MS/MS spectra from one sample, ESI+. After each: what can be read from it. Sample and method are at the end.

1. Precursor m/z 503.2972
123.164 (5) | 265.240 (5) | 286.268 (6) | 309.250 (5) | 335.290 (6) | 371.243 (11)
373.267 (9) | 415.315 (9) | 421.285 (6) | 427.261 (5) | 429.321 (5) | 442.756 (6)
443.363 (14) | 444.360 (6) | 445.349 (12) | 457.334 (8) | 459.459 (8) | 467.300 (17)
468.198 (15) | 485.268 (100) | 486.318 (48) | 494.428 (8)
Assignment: Tentative composition C27H44NaO7+. This scan alone may not settle the call. Retention 10.8 min.

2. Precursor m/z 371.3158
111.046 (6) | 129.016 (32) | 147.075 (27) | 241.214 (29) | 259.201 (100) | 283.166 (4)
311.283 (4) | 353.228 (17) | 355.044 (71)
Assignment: Composition C22H43O4+; not identified further. This scan alone may not settle the call. Much of the strong signal is not assigned to this ion. Retention 12.0 min.

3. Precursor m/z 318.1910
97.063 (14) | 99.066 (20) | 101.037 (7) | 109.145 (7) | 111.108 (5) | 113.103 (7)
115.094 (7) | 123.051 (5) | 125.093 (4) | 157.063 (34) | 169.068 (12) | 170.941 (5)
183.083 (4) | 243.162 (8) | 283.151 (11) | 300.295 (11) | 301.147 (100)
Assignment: Composition C15H28NO6+; not identified further. This scan alone may not settle the call. Much of the strong signal is not assigned to this ion. Retention 12.1 min.

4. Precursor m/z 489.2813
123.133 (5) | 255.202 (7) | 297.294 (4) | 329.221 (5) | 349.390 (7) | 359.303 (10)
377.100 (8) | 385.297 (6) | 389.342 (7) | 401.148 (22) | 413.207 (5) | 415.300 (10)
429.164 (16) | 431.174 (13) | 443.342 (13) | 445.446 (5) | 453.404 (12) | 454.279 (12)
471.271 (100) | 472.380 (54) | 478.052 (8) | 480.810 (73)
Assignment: Tentative composition C26H42NaO7+. Retention 10.8 min.

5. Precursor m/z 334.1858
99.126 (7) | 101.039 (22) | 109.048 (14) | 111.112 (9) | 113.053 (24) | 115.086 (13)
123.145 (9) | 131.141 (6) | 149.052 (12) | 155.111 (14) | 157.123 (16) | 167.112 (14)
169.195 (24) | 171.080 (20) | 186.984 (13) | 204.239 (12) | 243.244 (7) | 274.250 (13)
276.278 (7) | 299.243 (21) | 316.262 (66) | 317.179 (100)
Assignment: By mass alone: 101.039 C8H5+. Retention 10.8 min.

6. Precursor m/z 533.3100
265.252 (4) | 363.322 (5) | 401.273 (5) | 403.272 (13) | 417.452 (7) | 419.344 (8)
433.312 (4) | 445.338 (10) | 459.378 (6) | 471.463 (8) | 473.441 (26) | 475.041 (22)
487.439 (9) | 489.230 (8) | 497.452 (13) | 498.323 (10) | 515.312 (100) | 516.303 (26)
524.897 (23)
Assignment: Tentative composition C30H45O8+. This scan alone may not settle the call. Retention 11.5 min.

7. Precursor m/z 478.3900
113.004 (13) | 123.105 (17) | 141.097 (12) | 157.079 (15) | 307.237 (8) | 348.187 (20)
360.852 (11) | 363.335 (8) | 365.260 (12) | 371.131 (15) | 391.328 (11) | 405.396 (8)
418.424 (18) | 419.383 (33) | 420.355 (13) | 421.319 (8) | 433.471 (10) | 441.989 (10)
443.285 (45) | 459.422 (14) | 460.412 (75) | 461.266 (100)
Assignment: Tentative composition C29H52NO4+. This scan alone may not settle the call. Much of the strong signal is not assigned to this ion. Retention 12.0 min.

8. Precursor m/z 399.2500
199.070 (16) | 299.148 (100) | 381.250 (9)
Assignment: Composition C18H40O7P+; not identified further. This scan alone may not settle the call. Much of the strong signal is not assigned to this ion. Retention 10.9 min.

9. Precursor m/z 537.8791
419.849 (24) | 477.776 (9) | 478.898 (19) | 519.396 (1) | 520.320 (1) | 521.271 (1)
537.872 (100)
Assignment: Reads as inorganic or metal-containing ion. (p = 0.65). Retention 10.9 min.

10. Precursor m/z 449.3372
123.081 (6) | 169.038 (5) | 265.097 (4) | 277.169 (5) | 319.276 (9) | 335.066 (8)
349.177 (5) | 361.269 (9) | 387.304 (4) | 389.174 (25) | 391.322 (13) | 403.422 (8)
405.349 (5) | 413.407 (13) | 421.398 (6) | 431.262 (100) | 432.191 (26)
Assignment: Composition C26H45N2O4+; not identified further. This scan alone may not settle the call. Retention 11.8 min.

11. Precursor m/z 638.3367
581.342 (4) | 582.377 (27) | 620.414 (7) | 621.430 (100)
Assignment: Tentative composition C33H54NO7P2+. Another ion of the same compound would help confirm this. Much of the strong signal is not assigned to this ion. Retention 12.3 min.

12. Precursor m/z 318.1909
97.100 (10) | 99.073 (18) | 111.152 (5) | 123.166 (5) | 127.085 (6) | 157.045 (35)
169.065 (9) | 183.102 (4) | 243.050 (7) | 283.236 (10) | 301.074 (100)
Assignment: Composition C15H28NO6+; not identified further. This scan alone may not settle the call. Much of the strong signal is not assigned to this ion. Retention 11.8 min.

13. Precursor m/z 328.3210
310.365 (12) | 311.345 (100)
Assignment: Composition C20H42NO2+; not identified further. Much of the strong signal is not assigned to this ion. Retention 10.9 min.

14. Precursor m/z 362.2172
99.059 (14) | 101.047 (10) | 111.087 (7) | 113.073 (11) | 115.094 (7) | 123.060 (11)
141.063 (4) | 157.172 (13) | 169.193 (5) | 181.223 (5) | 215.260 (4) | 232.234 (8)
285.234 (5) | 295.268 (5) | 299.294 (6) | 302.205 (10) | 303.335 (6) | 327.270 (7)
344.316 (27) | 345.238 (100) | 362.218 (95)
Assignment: Composition C17H32NO7+; not identified further. This scan alone may not settle the call. Retention 11.7 min.

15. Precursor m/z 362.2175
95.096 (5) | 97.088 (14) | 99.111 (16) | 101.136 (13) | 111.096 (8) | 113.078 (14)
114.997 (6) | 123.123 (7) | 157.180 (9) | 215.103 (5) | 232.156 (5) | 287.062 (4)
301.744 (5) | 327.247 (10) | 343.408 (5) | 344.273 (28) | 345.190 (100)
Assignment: Ion C17H32NO7+, likely [M+NH4]+ of C17H28O7; structure open. This scan alone may not settle the call. (p = 0.74). Retention 12.4 min.
Assigned peaks: 345.190 = C17H29O7+ (NH3 lost)

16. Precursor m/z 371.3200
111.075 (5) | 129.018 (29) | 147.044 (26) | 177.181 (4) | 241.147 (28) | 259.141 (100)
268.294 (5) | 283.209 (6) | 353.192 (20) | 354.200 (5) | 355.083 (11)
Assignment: Reads as siloxane background ion. This scan alone may not settle the call. (p = 0.93). Retention 12.2 min.

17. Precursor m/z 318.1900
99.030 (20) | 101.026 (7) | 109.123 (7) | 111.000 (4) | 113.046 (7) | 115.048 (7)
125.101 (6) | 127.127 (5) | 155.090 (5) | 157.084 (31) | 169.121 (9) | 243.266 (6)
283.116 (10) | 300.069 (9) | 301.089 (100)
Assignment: Tentative composition C15H28NO6+. This scan alone may not settle the call. Much of the strong signal is not assigned to this ion. Retention 11.4 min.

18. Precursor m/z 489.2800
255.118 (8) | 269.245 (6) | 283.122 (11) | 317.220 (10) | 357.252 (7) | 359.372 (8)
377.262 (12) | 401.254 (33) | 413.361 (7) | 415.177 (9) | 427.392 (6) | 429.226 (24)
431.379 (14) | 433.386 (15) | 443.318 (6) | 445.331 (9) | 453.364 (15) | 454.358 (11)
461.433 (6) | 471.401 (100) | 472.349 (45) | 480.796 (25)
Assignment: Tentative composition C26H42NaO7+. This scan alone may not settle the call. Retention 11.3 min.

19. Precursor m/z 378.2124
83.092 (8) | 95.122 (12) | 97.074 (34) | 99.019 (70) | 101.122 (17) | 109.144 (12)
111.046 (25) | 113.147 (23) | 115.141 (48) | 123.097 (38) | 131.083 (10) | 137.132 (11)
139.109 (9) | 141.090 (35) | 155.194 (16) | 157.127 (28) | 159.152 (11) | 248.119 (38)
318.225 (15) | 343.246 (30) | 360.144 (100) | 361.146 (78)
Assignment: By mass alone: 137.132 C10H17+, 99.019 C3H3N2O2+. Retention 11.9 min.

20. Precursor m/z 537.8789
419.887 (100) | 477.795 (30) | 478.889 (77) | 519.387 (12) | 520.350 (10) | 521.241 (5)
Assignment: Reads as inorganic or metal-containing ion. (p = 0.65). Retention 11.9 min.

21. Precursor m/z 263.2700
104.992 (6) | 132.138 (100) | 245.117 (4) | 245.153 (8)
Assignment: Tentative composition C14H35N2O2+. (p = 0.74). Retention 12.0 min.
Assigned peaks: 132.138 = C7H18NO+

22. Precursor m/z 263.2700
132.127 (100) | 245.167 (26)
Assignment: Tentative composition C14H35N2O2+. This scan alone may not settle the call. Much of the strong signal is not assigned to this ion. Retention 10.8 min.

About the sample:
Acquired on: LTQ Velos ETD
Study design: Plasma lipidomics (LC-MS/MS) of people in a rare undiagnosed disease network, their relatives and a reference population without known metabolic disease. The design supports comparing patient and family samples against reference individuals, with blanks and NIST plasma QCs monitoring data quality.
Run type: pooled QC
Method: LC-MS/MS lipidomics positive mode
Dataset: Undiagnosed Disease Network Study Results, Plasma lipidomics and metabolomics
